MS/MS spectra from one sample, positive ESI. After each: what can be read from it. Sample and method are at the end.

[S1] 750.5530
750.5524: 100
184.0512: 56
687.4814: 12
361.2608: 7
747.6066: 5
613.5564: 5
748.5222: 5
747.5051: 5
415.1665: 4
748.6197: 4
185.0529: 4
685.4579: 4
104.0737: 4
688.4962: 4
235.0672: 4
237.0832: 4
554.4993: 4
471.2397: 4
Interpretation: Likely the lipid HexCer 35:2;O3 (C41H77NO9, [M+Na]+). This ion alone may not settle the call. Eluted at 557 s.

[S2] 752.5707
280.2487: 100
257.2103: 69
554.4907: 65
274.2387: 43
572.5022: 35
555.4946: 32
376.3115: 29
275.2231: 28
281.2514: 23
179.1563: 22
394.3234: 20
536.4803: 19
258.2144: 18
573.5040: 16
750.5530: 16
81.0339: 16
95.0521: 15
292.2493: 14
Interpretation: Low-mass fragments fit 81.0339 C5H5O+. Eluted at 561 s.

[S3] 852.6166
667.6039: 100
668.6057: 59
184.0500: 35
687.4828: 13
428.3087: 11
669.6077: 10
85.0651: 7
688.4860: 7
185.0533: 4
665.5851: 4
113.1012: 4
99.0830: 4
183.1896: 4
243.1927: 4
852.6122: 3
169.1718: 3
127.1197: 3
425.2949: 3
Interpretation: Assigned ions: 667.6039 C45H79O3+, 85.0651 C5H9O+. Best ion formula, uncertain: C48H87NO9P+. Eluted at 563 s.

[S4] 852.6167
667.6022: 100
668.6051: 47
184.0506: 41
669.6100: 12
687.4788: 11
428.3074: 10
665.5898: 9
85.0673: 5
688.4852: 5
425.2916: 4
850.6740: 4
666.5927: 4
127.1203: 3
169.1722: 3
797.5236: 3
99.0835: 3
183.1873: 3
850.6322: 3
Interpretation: Best ion formula, uncertain: C48H87NO9P+. Eluted at 565 s.

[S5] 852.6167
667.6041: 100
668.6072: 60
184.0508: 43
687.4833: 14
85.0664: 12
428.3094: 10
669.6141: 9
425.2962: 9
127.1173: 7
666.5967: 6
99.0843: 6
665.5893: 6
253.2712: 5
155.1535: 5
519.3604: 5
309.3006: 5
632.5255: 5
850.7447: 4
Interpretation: Assigned ions: 667.6041 C45H79O3+, 666.5967 C41H81NO3P+. Best ion formula, uncertain: C48H87NO9P+. Eluted at 566 s.

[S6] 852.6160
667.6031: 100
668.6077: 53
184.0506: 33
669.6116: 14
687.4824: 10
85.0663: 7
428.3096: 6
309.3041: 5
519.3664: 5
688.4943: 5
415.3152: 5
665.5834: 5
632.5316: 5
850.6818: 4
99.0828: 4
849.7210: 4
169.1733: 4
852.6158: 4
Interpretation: Peaks explained: 667.6031 C45H79O3+, 665.5834 C38H82O6P+, 519.3664 C31H51O6+. Best ion formula, uncertain: C48H87NO9P+. Eluted at 568 s.

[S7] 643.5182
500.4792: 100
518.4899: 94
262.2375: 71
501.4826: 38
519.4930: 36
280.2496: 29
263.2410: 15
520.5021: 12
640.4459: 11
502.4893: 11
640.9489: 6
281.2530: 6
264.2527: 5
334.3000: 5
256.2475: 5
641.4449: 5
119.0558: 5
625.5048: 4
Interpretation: Best ion formula, uncertain: C36H72N2O5P+. This ion alone may not settle the call. Eluted at 569 s.

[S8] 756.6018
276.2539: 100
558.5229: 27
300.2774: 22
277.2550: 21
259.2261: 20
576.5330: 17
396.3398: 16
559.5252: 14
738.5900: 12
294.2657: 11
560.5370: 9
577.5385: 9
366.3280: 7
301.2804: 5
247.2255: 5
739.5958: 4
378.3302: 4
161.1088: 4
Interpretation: Mass differences fit H2O to 738.5900. Best ion formula, uncertain: C43H82NO9+. A better scan would help confirm this. Eluted at 594 s.

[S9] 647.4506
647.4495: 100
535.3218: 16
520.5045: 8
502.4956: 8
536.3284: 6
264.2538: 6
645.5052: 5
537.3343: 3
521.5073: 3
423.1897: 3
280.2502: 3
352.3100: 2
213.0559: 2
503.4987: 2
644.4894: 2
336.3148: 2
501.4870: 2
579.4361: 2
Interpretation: Best ion formula, uncertain: C36H64NaO8+. A better scan would help confirm this. Eluted at 602 s.

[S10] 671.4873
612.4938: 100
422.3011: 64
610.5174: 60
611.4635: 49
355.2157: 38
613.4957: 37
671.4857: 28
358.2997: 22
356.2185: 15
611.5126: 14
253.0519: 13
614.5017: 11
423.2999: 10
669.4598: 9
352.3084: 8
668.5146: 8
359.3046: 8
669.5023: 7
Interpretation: Mass differences fit C2H4O2 to 611.4635. Ion C39H68NaO7+, likely [M+Na]+ of C39H68O7; structure open. Eluted at 603 s.

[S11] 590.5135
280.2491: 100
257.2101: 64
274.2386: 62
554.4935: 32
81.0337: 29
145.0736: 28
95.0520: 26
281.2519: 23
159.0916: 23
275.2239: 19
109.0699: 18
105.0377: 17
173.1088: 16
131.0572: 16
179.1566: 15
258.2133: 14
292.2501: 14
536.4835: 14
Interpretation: Low-mass fragments fit 159.0916 C10H11N2+, 81.0337 C5H5O+. Often a marker: 159.0916 (tryptophan immonium); isomers are possible. Eluted at 603 s.

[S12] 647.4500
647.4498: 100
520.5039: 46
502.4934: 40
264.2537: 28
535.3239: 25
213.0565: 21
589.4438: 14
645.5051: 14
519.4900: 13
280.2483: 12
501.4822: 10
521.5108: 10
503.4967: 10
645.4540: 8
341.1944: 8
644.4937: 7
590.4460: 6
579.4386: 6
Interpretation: Best ion formula, uncertain: C36H64NaO8+. A better scan would help confirm this. Some main peaks are unassigned, so the spectrum may be mixed. Eluted at 604 s.

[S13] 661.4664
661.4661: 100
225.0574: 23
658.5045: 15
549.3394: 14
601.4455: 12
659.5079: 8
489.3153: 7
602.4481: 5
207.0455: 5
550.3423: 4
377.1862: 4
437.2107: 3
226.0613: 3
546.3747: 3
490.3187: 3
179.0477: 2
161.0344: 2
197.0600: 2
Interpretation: Mass differences fit C2H4O2 to 601.4455. Peaks explained: 549.3394 C29H50NaO8+, 197.0600 C13H9O2+. Best ion formula, uncertain: C37H66NaO8+. Eluted at 611 s.

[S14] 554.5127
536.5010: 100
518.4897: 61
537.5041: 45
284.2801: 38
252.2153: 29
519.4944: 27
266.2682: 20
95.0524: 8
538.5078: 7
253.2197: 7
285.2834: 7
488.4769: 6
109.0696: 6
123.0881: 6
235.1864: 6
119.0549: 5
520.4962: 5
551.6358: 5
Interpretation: Mass differences fit H2O to 536.5010, 2 H2O to 518.4897. Eluted at 612 s.

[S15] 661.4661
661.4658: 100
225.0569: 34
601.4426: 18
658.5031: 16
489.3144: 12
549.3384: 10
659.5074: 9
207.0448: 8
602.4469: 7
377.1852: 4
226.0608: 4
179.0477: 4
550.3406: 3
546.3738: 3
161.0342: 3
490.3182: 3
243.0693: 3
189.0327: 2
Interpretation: Mass differences fit C2H4O2 to 601.4426. Main product ions: 601.4426 C35H62NaO6+, 549.3384 C29H50NaO8+. Best ion formula, uncertain: C37H66NaO8+. Eluted at 613 s.

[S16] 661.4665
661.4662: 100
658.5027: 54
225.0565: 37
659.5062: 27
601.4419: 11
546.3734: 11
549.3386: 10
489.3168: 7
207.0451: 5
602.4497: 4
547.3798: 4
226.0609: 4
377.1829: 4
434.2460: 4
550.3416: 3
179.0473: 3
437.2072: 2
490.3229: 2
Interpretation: Main product ions: 601.4419 C35H62NaO6+, 549.3386 C29H50NaO8+, 489.3168 C27H46NaO6+. Best ion formula, uncertain: C37H66NaO8+. Eluted at 615 s.

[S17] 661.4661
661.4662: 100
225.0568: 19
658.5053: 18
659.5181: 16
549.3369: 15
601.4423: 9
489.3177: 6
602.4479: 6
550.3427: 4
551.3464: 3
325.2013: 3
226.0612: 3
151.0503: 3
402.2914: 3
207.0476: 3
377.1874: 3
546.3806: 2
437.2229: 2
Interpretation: Mass differences fit C2H4O2 to 601.4423. Fragment formulas: 601.4423 C35H62NaO6+, 489.3177 C27H46NaO6+, 325.2013 C18H29O5+. Best ion formula, uncertain: C37H66NaO8+. Eluted at 617 s.

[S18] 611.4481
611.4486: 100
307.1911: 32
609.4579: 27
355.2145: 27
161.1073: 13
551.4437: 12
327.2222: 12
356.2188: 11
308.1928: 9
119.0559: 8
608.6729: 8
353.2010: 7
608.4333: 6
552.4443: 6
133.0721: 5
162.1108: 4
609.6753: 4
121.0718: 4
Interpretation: Low-mass fragments fit 161.1073 C10H13N2+. Eluted at 618 s.

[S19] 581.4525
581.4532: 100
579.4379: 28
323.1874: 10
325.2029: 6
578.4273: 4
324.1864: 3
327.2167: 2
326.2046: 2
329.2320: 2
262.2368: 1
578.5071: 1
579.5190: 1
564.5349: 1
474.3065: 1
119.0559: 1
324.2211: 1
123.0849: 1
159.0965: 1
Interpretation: Formula candidates: C33H61N2O6+, score 0.08. Eluted at 626 s.

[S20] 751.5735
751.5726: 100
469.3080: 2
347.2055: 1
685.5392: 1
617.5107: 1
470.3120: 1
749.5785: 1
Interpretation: Formula candidates: C41H81N2NaO6P+, score 0.38. Eluted at 639 s.

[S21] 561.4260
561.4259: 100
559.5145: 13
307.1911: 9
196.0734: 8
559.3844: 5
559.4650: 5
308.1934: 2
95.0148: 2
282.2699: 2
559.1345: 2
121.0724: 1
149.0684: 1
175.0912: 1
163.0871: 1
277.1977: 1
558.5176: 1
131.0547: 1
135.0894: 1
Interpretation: Not annotated. Eluted at 640 s.

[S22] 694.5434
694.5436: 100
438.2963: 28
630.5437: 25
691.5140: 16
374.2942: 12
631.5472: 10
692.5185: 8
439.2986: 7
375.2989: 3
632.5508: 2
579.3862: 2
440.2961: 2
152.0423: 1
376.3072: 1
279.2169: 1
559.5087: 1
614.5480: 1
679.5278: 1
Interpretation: Likely inorganic or metal-containing ion. A better scan would help confirm this. Eluted at 641 s.

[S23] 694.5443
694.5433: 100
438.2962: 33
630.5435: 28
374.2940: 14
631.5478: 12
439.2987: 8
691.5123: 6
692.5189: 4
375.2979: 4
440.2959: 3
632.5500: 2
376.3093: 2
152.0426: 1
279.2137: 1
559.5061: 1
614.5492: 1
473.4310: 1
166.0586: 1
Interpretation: Likely inorganic or metal-containing ion. A better scan would help confirm this. Eluted at 642 s.

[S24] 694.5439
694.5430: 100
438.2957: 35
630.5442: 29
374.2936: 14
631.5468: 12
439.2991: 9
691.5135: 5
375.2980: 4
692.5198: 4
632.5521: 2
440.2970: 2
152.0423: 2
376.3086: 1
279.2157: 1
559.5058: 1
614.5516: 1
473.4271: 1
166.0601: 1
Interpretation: Likely inorganic or metal-containing ion. A better scan would help confirm this. Eluted at 644 s.

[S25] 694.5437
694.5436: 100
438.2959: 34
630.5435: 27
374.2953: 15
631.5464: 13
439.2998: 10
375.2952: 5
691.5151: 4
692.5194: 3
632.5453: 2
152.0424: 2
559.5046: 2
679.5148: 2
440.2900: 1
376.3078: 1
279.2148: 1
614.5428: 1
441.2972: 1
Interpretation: Likely inorganic or metal-containing ion. A better scan would help confirm this. Eluted at 646 s.

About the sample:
Organism: Sarcophyton glaucum
Mass spectrometer: maXis
Study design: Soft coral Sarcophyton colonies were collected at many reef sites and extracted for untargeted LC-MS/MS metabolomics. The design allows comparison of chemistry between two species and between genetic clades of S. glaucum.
Material: soft coral tissue, dried
Latitude and longitude as deposited: 7.18 N, 134.36 E
Extract: dichloromethane-methanol (1:1)
Genotype: clade F
Method: C18 reverse phase, ESI positive, maXis
Study: Sarcophyton coral samples from Palau
